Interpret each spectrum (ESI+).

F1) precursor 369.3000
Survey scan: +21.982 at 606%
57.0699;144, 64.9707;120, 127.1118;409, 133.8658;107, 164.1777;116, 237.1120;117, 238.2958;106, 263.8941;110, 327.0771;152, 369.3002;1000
Best ion formula, uncertain: C22H41O4+. RT = 267 s Energy setting: 23.

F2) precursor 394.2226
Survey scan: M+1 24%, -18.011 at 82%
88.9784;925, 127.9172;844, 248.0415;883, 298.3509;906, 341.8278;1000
Best ion formula, uncertain: C21H32NO6+. This scan alone may not settle the call. Some main peaks are unassigned, so the spectrum may be mixed. RT = 272 s Energy setting: 23.

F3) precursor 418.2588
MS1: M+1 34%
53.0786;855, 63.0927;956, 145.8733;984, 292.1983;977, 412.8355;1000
Best ion formula, uncertain: C24H36NO5+. This scan alone may not settle the call. Some main peaks are unassigned, so the spectrum may be mixed. RT = 267 s Energy setting: 23.

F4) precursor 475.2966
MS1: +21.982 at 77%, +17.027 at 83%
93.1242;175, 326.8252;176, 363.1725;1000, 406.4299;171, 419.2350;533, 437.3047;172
Best ion formula, uncertain: C28H44O4P+. This scan alone may not settle the call. RT = 267 s Energy setting: 23.
Assigned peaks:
- 419.2350: C24H36O4P+ (C4H8 lost)
- 363.1725: C20H28O4P+ (C8H16 lost)
Possible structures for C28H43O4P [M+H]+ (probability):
- bis(2,4-ditert-butylphenyl) hydrogen phosphate, CC(C)(C)c1ccc(OP(=O)(O)Oc2ccc(C(C)(C)C)cc2C(C)(C)C)c(C(C)(C)C)c1 0.21
- CC(C)(C)CC(C)(C)c1ccc(OP(=O)(O)Oc2ccc(C(C)(C)CC(C)(C)C)cc2)cc1 0.21
- bis(4-octylphenyl) hydrogen phosphate, CCCCCCCCc1ccc(OP(=O)(O)Oc2ccc(CCCCCCCC)cc2)cc1 0.04
- something else 0.54

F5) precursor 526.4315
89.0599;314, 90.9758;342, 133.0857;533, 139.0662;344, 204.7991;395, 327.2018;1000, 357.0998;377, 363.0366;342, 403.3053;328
Composition C27H60NO8+; not identified further. This scan alone may not settle the call. Some main peaks are unassigned, so the spectrum may be mixed. The spectrum may be mixed. RT = 268 s Energy setting: 23.

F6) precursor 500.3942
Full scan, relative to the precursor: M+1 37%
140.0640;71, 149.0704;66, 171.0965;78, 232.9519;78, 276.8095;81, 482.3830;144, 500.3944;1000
Composition C28H54NO6+; not identified further. This scan alone may not settle the call. RT = 268 s Energy setting: 23.

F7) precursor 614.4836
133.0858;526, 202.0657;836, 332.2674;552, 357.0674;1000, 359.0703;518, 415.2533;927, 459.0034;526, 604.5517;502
Best ion formula, uncertain: C31H68NO10+. Some main peaks are unassigned, so the spectrum may be mixed. RT = 267 s Energy setting: 23.

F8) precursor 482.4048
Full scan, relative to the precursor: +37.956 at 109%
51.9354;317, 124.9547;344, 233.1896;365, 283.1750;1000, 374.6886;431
C25H56NO7+; most likely C25H52O7 as [M+NH4]+. No structure assigned. This scan alone may not settle the call. RT = 269 s Energy setting: 23.
Assigned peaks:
- 283.1750: C12H27O7+ (C13H29N lost)
- 233.1896: C16H25O+
Possible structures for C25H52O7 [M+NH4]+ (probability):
- CCCCCCCCCCCCCOCCOCCOCCOCCOCCOCCO 0.20
- CCCCCCCCCCCC(C)OCCOCCOCCOCCOCCOCCO (in silico) 0.08
- something else 0.72

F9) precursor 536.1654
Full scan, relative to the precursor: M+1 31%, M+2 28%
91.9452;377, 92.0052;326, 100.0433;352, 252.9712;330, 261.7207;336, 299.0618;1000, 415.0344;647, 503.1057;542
Reads as siloxane background ion. This scan alone may not settle the call. RT = 270 s Energy setting: 23.

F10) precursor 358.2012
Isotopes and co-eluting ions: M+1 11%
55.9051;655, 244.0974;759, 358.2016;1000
Best ion formula, uncertain: C21H28NO4+. This scan alone may not settle the call. RT = 270 s Energy setting: 23.
Assigned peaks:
- 358.2016: C21H28NO4+ precursor
- 244.0974: C14H14NO3+ (C7H14O lost)

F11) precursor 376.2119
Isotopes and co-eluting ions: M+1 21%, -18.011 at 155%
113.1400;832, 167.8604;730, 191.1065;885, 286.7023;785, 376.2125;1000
Best ion formula, uncertain: C21H30NO5+. This scan alone may not settle the call. Some main peaks are unassigned, so the spectrum may be mixed. RT = 270 s Energy setting: 23.

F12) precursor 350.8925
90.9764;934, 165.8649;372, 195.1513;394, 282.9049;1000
Reads as inorganic or metal-containing ion. RT = 270 s Energy setting: 23.

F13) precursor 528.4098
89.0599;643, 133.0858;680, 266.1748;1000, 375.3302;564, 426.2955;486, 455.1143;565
Best ion formula, uncertain: C26H58NO9+. This scan alone may not settle the call. RT = 267 s Energy setting: 23.
Assigned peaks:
- 266.1748: C15H24NO3+
- 133.0858: C6H13O3+
- 89.0599: C4H9O2+

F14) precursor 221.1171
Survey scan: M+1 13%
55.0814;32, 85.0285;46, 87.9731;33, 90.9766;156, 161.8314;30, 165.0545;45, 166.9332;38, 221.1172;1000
Best ion formula, uncertain: C13H17O3+. This scan alone may not settle the call. RT = 267 s Energy setting: 23.

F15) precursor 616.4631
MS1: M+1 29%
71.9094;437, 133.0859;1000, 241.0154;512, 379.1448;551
Best ion formula, uncertain: C30H66NO11+. This scan alone may not settle the call. RT = 268 s Energy setting: 23.

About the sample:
Organism: Homo sapiens
Acquired on: Thermo Orbitrap Exploris 240
Sample metadata: material: cultured fibroblast cells; treatment: HCMV infection (TB40/E-GFP); strain: HFF-hTERT fibroblasts; time: 48 hours post infection; sample source: Primary human fibroblast cells (HFF)
Dataset: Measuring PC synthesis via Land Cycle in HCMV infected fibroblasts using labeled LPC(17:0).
